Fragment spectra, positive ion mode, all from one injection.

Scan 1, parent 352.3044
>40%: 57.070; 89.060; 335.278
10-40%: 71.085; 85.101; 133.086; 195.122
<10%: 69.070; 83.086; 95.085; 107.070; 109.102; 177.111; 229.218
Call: Tentatively 2-[2-[2-(2-decoxyethoxy)ethoxy]ethoxy]ethanol, CCCCCCCCCCOCCOCCOCCOCCO or a related isomer (C18H38O5, [M+NH4]+). Retention time: 8.0 min.
Fragment ions: m/z 335.278 C18H39O5+ (NH3 lost); m/z 195.122 C8H19O5+ (C10H23N lost); m/z 109.102 C8H13+; m/z 107.070 C4H11O3+; m/z 95.085 C7H11+; m/z 85.101 C6H13+; m/z 83.086 C6H11+; m/z 71.085 C5H11+; m/z 69.070 C5H9+; m/z 57.070 C4H9+
Ranked candidates for C18H38O5 [M+NH4]+: 2-[2-[2-(2-decoxyethoxy)ethoxy]ethoxy]ethanol, CCCCCCCCCCOCCOCCOCCOCCO 0.56; 2-[2-[2-[2-(8-methylnonoxy)ethoxy]ethoxy]ethoxy]ethanol, CC(C)CCCCCCCOCCOCCOCCOCCO 0.08; not listed 0.36

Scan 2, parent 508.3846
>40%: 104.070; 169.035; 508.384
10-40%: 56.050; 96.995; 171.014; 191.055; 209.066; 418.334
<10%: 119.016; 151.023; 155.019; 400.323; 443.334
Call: Small ions: 104.070 C4H10NO2+, 56.050 C3H6N+. No formula scored well. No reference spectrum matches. Retention time: 8.0 min.

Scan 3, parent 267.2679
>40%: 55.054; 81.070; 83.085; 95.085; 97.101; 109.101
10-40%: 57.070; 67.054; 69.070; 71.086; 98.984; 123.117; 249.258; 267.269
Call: Tentatively the lipid FOH 18:2 (C18H34O, [M+H]+). Retention time: 8.0 min.
Fragment ions: m/z 267.269 C18H35O+ (precursor); m/z 249.258 C18H33+ (H2O lost); m/z 123.117 C9H15+ (C9H20O lost); m/z 109.101 C8H13+ (C10H22O lost); m/z 97.101 C7H13+ (C11H22O lost); m/z 95.085 C7H11+ (C11H24O lost); m/z 83.085 C6H11+ (C12H24O lost); m/z 81.070 C6H9+ (C12H26O lost); m/z 71.086 C5H11+ (C13H24O lost); m/z 69.070 C5H9+ (C13H26O lost); m/z 67.054 C5H7+; m/z 57.070 C4H9+; m/z 55.054 C4H7+

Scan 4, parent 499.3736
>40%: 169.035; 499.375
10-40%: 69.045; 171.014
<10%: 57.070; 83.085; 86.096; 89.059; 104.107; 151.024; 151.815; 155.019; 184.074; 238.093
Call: Small ions: 86.096 C5H12N+, 69.045 C3H5N2+. No formula scored well. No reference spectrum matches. Retention time: 8.1 min.

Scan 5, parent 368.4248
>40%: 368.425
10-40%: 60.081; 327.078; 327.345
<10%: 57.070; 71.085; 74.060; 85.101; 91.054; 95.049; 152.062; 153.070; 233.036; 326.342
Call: Composition C25H54N+; not identified further. A better scan would help confirm this. Retention time: 8.1 min.

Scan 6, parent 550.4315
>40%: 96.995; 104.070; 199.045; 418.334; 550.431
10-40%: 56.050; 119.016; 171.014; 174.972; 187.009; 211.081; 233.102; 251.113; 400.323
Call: Small ions: 104.070 C4H10NO2+, 56.050 C3H6N+. No formula scored well. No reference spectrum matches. Retention time: 8.2 min.

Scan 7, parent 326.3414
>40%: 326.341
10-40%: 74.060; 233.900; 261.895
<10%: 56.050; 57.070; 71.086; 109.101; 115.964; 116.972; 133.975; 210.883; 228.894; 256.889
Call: C21H44NO+; most likely C21H43NO as [M+H]+. No structure assigned. Retention time: 8.3 min.

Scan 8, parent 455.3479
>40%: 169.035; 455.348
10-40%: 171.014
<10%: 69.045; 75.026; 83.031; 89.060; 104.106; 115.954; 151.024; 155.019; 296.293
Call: Composition C25H47N2O5+; not identified further. This ion alone may not settle the call. Some main peaks are unassigned, so the spectrum may be mixed. Retention time: 8.3 min.

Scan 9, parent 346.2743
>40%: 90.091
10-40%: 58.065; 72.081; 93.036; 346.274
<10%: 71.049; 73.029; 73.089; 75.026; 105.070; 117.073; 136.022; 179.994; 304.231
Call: Candidate ion formulas, none certain: C22H36NO2+ (score 0.73, explains 68%). If right, neutral C22H35NO2, [M+H]+. Under C22H36NO2+: fragment formulas: 105.070 C8H9+, 90.091 C4H12NO+, 73.029 C3H5O2+, 72.081 C4H10N+, 71.049 C4H7O+, 58.065 C3H8N+. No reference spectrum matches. Retention time: 8.3 min.

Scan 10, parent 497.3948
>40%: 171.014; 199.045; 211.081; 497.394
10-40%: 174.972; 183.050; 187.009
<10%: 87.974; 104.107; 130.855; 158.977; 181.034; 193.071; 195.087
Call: Small ions: 104.107 C5H14NO+. No formula scored well. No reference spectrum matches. Retention time: 8.4 min.

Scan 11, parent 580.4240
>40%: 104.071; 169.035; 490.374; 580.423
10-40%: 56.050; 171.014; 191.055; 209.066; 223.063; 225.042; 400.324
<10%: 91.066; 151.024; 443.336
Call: Small ions: 104.071 C4H10NO2+, 56.050 C3H6N+. No formula scored well. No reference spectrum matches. Retention time: 8.4 min.

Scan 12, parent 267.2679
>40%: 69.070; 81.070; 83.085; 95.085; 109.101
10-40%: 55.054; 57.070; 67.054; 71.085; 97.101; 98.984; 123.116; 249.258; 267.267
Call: Tentatively the lipid FOH 18:2 (C18H34O, [M+H]+). Retention time: 8.6 min.
Fragment ions: m/z 267.267 C18H35O+ (precursor); m/z 249.258 C18H33+ (H2O lost); m/z 123.116 C9H15+ (C9H20O lost); m/z 109.101 C8H13+ (C10H22O lost); m/z 97.101 C7H13+ (C11H22O lost); m/z 95.085 C7H11+ (C11H24O lost); m/z 83.085 C6H11+ (C12H24O lost); m/z 81.070 C6H9+ (C12H26O lost); m/z 71.085 C5H11+ (C13H24O lost); m/z 69.070 C5H9+ (C13H26O lost); m/z 67.054 C5H7+; m/z 57.070 C4H9+; m/z 55.054 C4H7+

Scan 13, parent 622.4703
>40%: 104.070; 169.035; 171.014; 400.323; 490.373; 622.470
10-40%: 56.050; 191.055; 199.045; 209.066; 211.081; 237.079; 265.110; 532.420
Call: Small ions: 104.070 C4H10NO2+, 56.050 C3H6N+. No formula scored well. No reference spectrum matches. Retention time: 8.7 min.

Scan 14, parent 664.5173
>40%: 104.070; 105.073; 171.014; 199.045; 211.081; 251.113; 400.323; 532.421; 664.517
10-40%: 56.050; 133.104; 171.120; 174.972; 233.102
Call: Small ions: 104.070 C4H10NO2+, 56.050 C3H6N+. No formula scored well. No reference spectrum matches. Retention time: 8.7 min.

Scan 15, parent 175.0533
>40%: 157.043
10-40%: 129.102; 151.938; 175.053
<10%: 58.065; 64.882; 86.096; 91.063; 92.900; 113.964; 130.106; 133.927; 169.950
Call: Neutral losses: H2O to 157.043. No formula scored well. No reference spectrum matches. Retention time: 9.0 min.

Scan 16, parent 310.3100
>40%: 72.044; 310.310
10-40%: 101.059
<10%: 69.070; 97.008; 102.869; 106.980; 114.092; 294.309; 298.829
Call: Best ion formula, uncertain: C20H40NO+. Retention time: 9.3 min.
Fragment ions: m/z 310.310 C20H40NO+ (precursor); m/z 114.092 C6H12NO+ (C14H28 lost); m/z 72.044 C3H6NO+; m/z 69.070 C5H9+

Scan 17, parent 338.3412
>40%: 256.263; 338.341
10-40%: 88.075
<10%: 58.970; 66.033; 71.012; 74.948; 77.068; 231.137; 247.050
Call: Best ion formula, uncertain: C22H44NO+. Retention time: 9.5 min.
Fragment ions: m/z 338.341 C22H44NO+ (precursor); m/z 256.263 C16H34NO+ (C6H10 lost); m/z 88.075 C4H10NO+; m/z 66.033 C4H4N+
Ranked candidates for C22H43NO [M+H]+: N-cyclohexylhexadecanamide, CCCCCCCCCCCCCCCC(=O)NC1CCCCC1 0.34; not listed 0.66

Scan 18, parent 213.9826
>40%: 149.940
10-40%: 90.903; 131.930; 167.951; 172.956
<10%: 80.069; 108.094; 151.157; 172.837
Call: Reads as inorganic or metal-containing ion. Retention time: 9.8 min.

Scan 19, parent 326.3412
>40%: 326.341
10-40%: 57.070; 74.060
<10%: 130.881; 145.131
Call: Best ion formula, uncertain: C21H44NO+. Retention time: 9.8 min.
Fragment ions: m/z 326.341 C21H44NO+ (precursor); m/z 74.060 C3H8NO+; m/z 57.070 C4H9+

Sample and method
MS platform: Q Exactive
Study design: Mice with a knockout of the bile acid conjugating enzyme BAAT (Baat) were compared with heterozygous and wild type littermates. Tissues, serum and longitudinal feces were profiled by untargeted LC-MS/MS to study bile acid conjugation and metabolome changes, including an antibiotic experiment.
Run type: blank
Study: BAAT knockout mouse metabolome
Keywords: Mouse, bile acid, BAAT
Accession: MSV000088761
